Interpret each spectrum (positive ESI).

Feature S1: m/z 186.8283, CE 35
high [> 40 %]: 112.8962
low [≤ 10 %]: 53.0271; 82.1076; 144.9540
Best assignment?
Reads as inorganic or metal-containing ion. (p = 0.65). Eluted at 11 s.

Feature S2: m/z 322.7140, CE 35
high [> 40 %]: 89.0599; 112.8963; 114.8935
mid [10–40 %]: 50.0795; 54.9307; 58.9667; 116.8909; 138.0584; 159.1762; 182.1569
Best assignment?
Reads as inorganic or metal-containing ion. (p = 0.80). Eluted at 11 s.

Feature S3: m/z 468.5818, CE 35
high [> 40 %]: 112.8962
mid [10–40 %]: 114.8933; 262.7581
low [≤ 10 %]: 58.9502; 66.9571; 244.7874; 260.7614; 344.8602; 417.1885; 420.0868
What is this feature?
Reads as inorganic or metal-containing ion. (p = 0.80). Eluted at 11 s.

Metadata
Organism: Vibrio cholerae
Mass spectrometer: Thermo Fusion Orbitrap
Study design: Vibrio cholerae wild type and mutants lacking (p)ppGpp synthesis/hydrolysis genes and/or dksA were profiled by untargeted metabolomics to understand increased beta-lactam sensitivity. Mutant metabolomes are compared with the wild type N16961 to find changes in cell wall and membrane metabolites.
Method: hilic pos
Material: bacterial cells
Strain: N16961 background
Study: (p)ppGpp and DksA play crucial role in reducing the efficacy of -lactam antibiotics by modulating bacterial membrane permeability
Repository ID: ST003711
